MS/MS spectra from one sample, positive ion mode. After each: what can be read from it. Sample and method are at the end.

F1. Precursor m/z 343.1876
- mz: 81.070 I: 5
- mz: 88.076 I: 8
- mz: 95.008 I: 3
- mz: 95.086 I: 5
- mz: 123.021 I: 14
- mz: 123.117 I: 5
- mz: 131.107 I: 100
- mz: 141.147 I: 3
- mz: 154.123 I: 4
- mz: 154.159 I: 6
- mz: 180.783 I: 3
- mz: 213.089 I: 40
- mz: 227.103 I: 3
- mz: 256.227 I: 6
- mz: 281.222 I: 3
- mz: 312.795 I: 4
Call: Fragments with one fitting formula: 154.159 C10H20N+, 131.107 C7H15O2+, 88.076 C4H10NO+. Tentative formulas, best first: C19H28NaO4+ 0.12. It comes off at 374 s.

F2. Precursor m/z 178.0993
- mz: 79.055 I: 5 assignment: C6H7+ loss of C2H10ClNO
- mz: 81.070 I: 6 assignment: C6H9+ loss of C2H8ClNO
- mz: 83.050 I: 3 assignment: C5H7O+ loss of C3H10ClN
- mz: 83.086 I: 52 assignment: C6H11+ loss of C2H6ClNO
- mz: 84.081 I: 2
- mz: 86.061 I: 11 assignment: C4H8NO+ loss of C4H9Cl
- mz: 88.076 I: 3
- mz: 91.055 I: 8
- mz: 94.066 I: 5
- mz: 97.102 I: 79 assignment: C7H13+ loss of CH4ClNO
- mz: 100.076 I: 8 assignment: C5H10NO+ loss of C3H7Cl
- mz: 100.112 I: 12 assignment: C6H14N+ loss of C2H3ClO
- mz: 105.034 I: 3
- mz: 105.070 I: 2
- mz: 107.086 I: 12
- mz: 119.049 I: 5
- mz: 119.086 I: 4
- mz: 124.112 I: 3
- mz: 125.096 I: 34
- mz: 131.974 I: 3
- mz: 142.123 I: 10 assignment: C8H16NO+ loss of HCl
- mz: 178.099 I: 100 assignment: precursor
Call: Tentatively 8-chlorooctanamide, NC(=O)CCCCCCCCl (C8H16ClNO, [M+H]+). Likely class: Fatty Acyls. It comes off at 385 s.
Chance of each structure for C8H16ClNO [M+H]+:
- 8-chlorooctanamide, NC(=O)CCCCCCCCl: 64%
- something else: 36%

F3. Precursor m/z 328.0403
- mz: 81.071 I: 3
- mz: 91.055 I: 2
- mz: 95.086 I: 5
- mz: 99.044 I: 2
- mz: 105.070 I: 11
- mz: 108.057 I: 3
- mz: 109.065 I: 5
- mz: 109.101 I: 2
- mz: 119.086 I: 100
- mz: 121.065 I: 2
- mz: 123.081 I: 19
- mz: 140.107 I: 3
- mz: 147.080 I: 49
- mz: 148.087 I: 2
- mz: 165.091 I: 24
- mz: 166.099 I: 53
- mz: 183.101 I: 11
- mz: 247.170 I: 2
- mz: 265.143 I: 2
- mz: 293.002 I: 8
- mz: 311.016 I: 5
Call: Fragments with one fitting formula: 123.081 C8H11O+, 119.086 C9H11+, 109.065 C7H9O+, 105.070 C8H9+. Tentative formulas, best first: C14H15ClNO4S+ 0.40. It comes off at 396 s.

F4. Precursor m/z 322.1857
- mz: 81.071 I: 3
- mz: 83.050 I: 8 assignment: C5H7O+
- mz: 84.081 I: 7
- mz: 95.086 I: 4 assignment: C7H11+
- mz: 101.060 I: 13 assignment: C5H9O2+
- mz: 105.062 I: 3
- mz: 107.086 I: 9 assignment: C8H11+
- mz: 107.134 I: 5
- mz: 119.086 I: 5 assignment: C9H11+
- mz: 121.102 I: 4 assignment: C9H13+
- mz: 130.086 I: 34
- mz: 133.050 I: 5 assignment: C5H9O4+
- mz: 133.102 I: 5 assignment: C10H13+
- mz: 157.050 I: 100 assignment: C7H9O4+
- mz: 157.102 I: 4
- mz: 159.116 I: 4
- mz: 164.108 I: 5 assignment: C10H14NO+
- mz: 199.133 I: 11 assignment: C11H19O3+
- mz: 203.091 I: 18 assignment: C9H15O5+
- mz: 259.134 I: 4
- mz: 304.160 I: 8
- mz: 304.194 I: 6
- mz: 305.176 I: 4
Call: Tentative composition C14H28NO7+. It comes off at 399 s.

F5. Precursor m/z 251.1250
- mz: 81.070 I: 4 assignment: C6H9+
- mz: 93.070 I: 3 assignment: C7H9+
- mz: 95.050 I: 3 assignment: C6H7O+
- mz: 95.086 I: 3 assignment: C7H11+
- mz: 99.044 I: 4 assignment: C5H7O2+
- mz: 105.070 I: 5 assignment: C8H9+
- mz: 107.086 I: 6 assignment: C8H11+
- mz: 109.065 I: 4 assignment: C7H9O+
- mz: 109.101 I: 4 assignment: C8H13+
- mz: 119.086 I: 3 assignment: C9H11+
- mz: 121.101 I: 4 assignment: C9H13+
- mz: 123.081 I: 4 assignment: C8H11O+
- mz: 125.024 I: 3 assignment: C6H5O3+
- mz: 131.086 I: 3 assignment: C10H11+
- mz: 133.101 I: 4 assignment: C10H13+
- mz: 135.080 I: 4 assignment: C9H11O+
- mz: 145.102 I: 5 assignment: C11H13+
- mz: 147.116 I: 5 assignment: C11H15+
- mz: 149.096 I: 4 assignment: C10H13O+
- mz: 159.117 I: 4 assignment: C12H15+ loss of H5NaO4
- mz: 163.112 I: 3 assignment: C11H15O+ loss of CH5NaO3
- mz: 173.133 I: 6
- mz: 177.127 I: 4 assignment: C12H17O+ loss of H3NaO3
- mz: 179.106 I: 3
- mz: 187.111 I: 3
- mz: 187.148 I: 3
- mz: 189.127 I: 3
- mz: 191.107 I: 4 assignment: C12H15O2+ loss of H5NaO2
- mz: 191.142 I: 4
- mz: 193.122 I: 3 assignment: C12H17O2+ loss of H3NaO2
- mz: 205.122 I: 4
- mz: 209.117 I: 4 assignment: C12H17O3+ loss of H3NaO
- mz: 215.144 I: 4
- mz: 233.117 I: 7
- mz: 233.153 I: 11
- mz: 251.125 I: 100 assignment: precursor
Call: Tentative composition C12H20NaO4+. It comes off at 410 s.

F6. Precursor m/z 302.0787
- mz: 79.055 I: 3
- mz: 81.070 I: 4 assignment: C6H9+
- mz: 85.029 I: 8 assignment: C4H5O2+
- mz: 95.049 I: 5 assignment: C6H7O+
- mz: 97.065 I: 2
- mz: 101.023 I: 5 assignment: C4H5O3+
- mz: 109.065 I: 11 assignment: C7H9O+
- mz: 114.055 I: 14 assignment: C5H8NO2+
- mz: 125.060 I: 6 assignment: C7H9O2+
- mz: 143.026 I: 11 assignment: C7H8ClO+
- mz: 144.065 I: 2
- mz: 153.054 I: 3
- mz: 159.021 I: 14 assignment: C7H8ClO2+
- mz: 160.052 I: 2
- mz: 166.086 I: 10 assignment: C9H12NO2+
- mz: 171.021 I: 100 assignment: C8H8ClO2+
- mz: 189.031 I: 2
- mz: 202.063 I: 57 assignment: C9H13ClNO2+
- mz: 249.149 I: 5
- mz: 267.159 I: 5
- mz: 284.067 I: 12
- mz: 302.079 I: 43 assignment: precursor
Call: Tentative composition C13H17ClNO5+. It comes off at 411 s.

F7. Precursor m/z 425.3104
- mz: 93.070 I: 5 assignment: C7H9+
- mz: 95.049 I: 6 assignment: C6H7O+
- mz: 99.081 I: 7 assignment: C6H11O+
- mz: 115.076 I: 12 assignment: C6H11O2+
- mz: 117.091 I: 100 assignment: C6H13O2+
- mz: 121.101 I: 10 assignment: C9H13+
- mz: 123.081 I: 7 assignment: C8H11O+
- mz: 125.097 I: 5 assignment: C8H13O+
- mz: 145.102 I: 7 assignment: C11H13+
- mz: 175.133 I: 25 assignment: C9H19O3+
- mz: 191.106 I: 6
- mz: 233.175 I: 6 assignment: C12H25O4+
- mz: 241.163 I: 6
- mz: 307.064 I: 45
- mz: 307.238 I: 8
Call: Tentatively PPG (7), CC(O)COC(C)COC(C)COC(C)COC(C)COC(C)COC(C)CO (C21H44O8, [M+H]+). Likely class: Organooxygen compounds. It comes off at 416 s.
Chance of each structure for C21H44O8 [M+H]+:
- PPG (7), CC(O)COC(C)COC(C)COC(C)COC(C)COC(C)COC(C)CO: 64%
- something else: 36%

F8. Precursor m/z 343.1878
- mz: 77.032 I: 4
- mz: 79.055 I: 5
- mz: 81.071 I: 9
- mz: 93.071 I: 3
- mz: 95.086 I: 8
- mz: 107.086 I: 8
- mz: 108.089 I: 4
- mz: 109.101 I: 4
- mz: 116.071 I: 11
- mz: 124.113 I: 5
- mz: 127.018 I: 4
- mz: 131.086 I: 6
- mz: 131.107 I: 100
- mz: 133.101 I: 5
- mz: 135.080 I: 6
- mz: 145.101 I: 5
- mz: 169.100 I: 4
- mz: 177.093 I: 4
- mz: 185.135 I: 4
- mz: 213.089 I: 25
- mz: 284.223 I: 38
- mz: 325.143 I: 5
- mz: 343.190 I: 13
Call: Fragments with one fitting formula: 145.101 C11H13+, 131.107 C7H15O2+, 131.086 C10H11+, 124.113 C8H14N+, 116.071 C5H10NO2+, 107.086 C8H11+, 95.086 C7H11+, 81.071 C6H9+, 79.055 C6H7+. It comes off at 420 s.

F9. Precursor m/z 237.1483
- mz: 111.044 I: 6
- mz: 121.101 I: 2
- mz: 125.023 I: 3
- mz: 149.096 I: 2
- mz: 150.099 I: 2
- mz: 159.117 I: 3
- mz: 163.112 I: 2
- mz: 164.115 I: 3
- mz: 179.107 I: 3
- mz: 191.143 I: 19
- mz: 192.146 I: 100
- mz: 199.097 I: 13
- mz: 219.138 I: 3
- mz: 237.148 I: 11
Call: Ion C14H21O3+, likely [M+H]+ of C14H20O3; structure open. Much of the strong signal is not assigned to this ion. It comes off at 420 s.

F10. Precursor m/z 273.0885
- mz: 81.070 I: 3
- mz: 91.055 I: 3
- mz: 93.070 I: 4
- mz: 95.050 I: 5 assignment: C6H7O+
- mz: 95.086 I: 4
- mz: 98.985 I: 9 assignment: H4O4P+
- mz: 99.081 I: 3
- mz: 105.071 I: 2
- mz: 107.049 I: 8 assignment: C7H7O+
- mz: 107.086 I: 3
- mz: 109.102 I: 4
- mz: 115.054 I: 10 assignment: C9H7+
- mz: 117.070 I: 17 assignment: C9H9+
- mz: 119.086 I: 4 assignment: C9H11+
- mz: 131.085 I: 2
- mz: 135.081 I: 6 assignment: C9H11O+
- mz: 145.101 I: 3
- mz: 149.096 I: 3
- mz: 160.096 I: 2
- mz: 161.099 I: 3
- mz: 175.015 I: 90 assignment: C6H8O4P+ loss of C6H10O
- mz: 187.015 I: 87 assignment: C7H8O4P+ loss of C5H10O
- mz: 197.037 I: 5 assignment: C9H10O3P+ loss of C3H8O2
- mz: 197.116 I: 3
- mz: 205.026 I: 12 assignment: C7H10O5P+ loss of C5H8
- mz: 210.158 I: 3
- mz: 213.091 I: 2
- mz: 213.128 I: 3
- mz: 213.164 I: 2
- mz: 215.047 I: 100 assignment: C9H12O4P+ loss of C3H6O
- mz: 223.037 I: 3
- mz: 227.107 I: 3
- mz: 241.049 I: 6
- mz: 255.137 I: 3
- mz: 273.089 I: 10 assignment: precursor
Call: Tentative composition C12H18O5P+. It comes off at 427 s.

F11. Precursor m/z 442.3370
- mz: 97.065 I: 2
- mz: 99.081 I: 4 assignment: C6H11O+
- mz: 101.097 I: 4
- mz: 107.086 I: 2
- mz: 115.076 I: 15 assignment: C6H11O2+
- mz: 117.091 I: 100 assignment: C6H13O2+
- mz: 119.086 I: 3
- mz: 175.133 I: 43 assignment: C9H19O3+
- mz: 233.175 I: 16 assignment: C12H25O4+
- mz: 251.184 I: 4
- mz: 291.217 I: 3
- mz: 425.312 I: 11 assignment: C21H45O8+ loss of NH3
Call: Likely PPG (7), CC(O)COC(C)COC(C)COC(C)COC(C)COC(C)COC(C)CO (C21H44O8, [M+NH4]+). Likely class: Organooxygen compounds. It comes off at 428 s.
Chance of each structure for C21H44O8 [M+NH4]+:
- PPG (7), CC(O)COC(C)COC(C)COC(C)COC(C)COC(C)COC(C)CO: 76%
- CC(O)COCC(C)OCC(C)OCC(C)OCC(C)OCC(C)OCC(C)O: 4%
- something else: 20%

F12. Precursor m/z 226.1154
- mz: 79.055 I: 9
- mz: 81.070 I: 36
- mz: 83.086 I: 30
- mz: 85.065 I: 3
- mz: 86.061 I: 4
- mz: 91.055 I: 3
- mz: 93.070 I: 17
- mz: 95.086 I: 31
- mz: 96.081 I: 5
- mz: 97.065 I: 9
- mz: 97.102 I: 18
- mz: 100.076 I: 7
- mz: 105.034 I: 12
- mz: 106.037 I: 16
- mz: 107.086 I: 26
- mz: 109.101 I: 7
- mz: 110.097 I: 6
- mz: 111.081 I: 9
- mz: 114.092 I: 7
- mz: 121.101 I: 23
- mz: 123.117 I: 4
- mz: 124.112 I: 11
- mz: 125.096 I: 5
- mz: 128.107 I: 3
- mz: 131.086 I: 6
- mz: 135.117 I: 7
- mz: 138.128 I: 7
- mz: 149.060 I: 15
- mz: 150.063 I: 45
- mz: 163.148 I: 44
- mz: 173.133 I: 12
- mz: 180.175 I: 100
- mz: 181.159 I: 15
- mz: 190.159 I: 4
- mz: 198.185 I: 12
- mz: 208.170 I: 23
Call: Tentative composition C12H17O4+. What was isolated is the M+1 isotope of that ion. It comes off at 439 s.

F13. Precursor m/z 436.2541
- mz: 83.050 I: 5 assignment: C5H7O+
- mz: 84.081 I: 8
- mz: 101.060 I: 25 assignment: C5H9O2+
- mz: 111.044 I: 42 assignment: C6H7O2+
- mz: 129.055 I: 58 assignment: C6H9O3+
- mz: 130.086 I: 20
- mz: 147.065 I: 51 assignment: C6H11O4+
- mz: 183.102 I: 15 assignment: C10H15O3+
- mz: 201.112 I: 100 assignment: C10H17O4+
- mz: 227.128 I: 2
- mz: 311.149 I: 3
- mz: 329.159 I: 11
- mz: 347.169 I: 2
- mz: 401.218 I: 7 assignment: C20H33O8+ loss of H2O + NH3
Call: Likely (AA-BD)2 linear, O=C(O)CCCCC(=O)OCCCCOC(=O)CCCCC(=O)OCCCCO (C20H34O9, [M+NH4]+). Likely class: Hydroxy acids and derivatives. It comes off at 441 s.
Chance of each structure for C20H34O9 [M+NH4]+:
- (AA-BD)2 linear, O=C(O)CCCCC(=O)OCCCCOC(=O)CCCCC(=O)OCCCCO: 82%
- something else: 18%

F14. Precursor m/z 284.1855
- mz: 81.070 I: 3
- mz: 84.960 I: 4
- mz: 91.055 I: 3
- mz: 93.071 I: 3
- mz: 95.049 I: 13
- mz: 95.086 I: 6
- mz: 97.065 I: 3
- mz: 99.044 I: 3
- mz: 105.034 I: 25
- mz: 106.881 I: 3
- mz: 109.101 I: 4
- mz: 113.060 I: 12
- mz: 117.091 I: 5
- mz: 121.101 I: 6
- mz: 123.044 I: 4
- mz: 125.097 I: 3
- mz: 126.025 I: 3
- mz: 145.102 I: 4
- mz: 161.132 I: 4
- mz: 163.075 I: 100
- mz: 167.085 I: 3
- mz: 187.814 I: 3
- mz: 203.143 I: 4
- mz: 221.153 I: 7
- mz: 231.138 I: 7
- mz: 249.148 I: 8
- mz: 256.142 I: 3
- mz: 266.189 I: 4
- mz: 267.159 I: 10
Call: Ion C15H26NO4+, likely [M+NH4]+ of C15H22O4; structure open. It comes off at 444 s.

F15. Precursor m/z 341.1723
- mz: 83.086 I: 2
- mz: 89.060 I: 100 assignment: C4H9O2+
- mz: 93.070 I: 2
- mz: 98.985 I: 10 assignment: H4O4P+
- mz: 101.096 I: 4
- mz: 125.000 I: 5 assignment: C2H6O4P+
- mz: 139.016 I: 39 assignment: C3H8O4P+
- mz: 145.122 I: 38 assignment: C8H17O2+
- mz: 154.123 I: 3
- mz: 197.057 I: 11 assignment: C6H14O5P+
- mz: 243.100 I: 3
- mz: 318.118 I: 2
- mz: 341.171 I: 12 assignment: precursor
Call: Tentative composition C14H30O7P+. It comes off at 449 s.

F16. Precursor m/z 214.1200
- mz: 79.055 I: 2 assignment: C6H7+
- mz: 81.071 I: 6 assignment: C6H9+
- mz: 95.086 I: 8 assignment: C7H11+
- mz: 97.065 I: 2 assignment: C6H9O+
- mz: 97.101 I: 2 assignment: C7H13+
- mz: 109.102 I: 2 assignment: C8H13+
- mz: 119.086 I: 2 assignment: C9H11+ loss of C3H6NNaO
- mz: 121.101 I: 2 assignment: C9H13+ loss of C3H4NNaO
- mz: 128.965 I: 2
- mz: 131.930 I: 5
- mz: 133.152 I: 2
- mz: 149.941 I: 11
- mz: 158.167 I: 2
- mz: 161.132 I: 3 assignment: C12H17+ loss of NNaO
- mz: 175.222 I: 2
- mz: 179.142 I: 3
- mz: 214.120 I: 100 assignment: precursor
Call: Ion formula C12H17NNaO+; adduct and structure open. Likely class: Benzene and substituted derivatives. This ion alone may not settle the call. It comes off at 463 s.

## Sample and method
Source given for the study: environmental samples
Instrument: Q Exactive
Study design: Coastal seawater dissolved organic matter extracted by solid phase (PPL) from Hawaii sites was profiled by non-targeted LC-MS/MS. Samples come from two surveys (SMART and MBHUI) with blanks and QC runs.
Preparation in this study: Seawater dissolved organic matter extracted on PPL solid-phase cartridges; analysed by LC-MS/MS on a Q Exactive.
Setting: coastal survey (MBHUI)
Extract: PPL solid phase extraction
Material: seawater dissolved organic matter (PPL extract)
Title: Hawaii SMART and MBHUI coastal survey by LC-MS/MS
Tags: DOM, Hawaii, Non-targeted LC-MS/MS
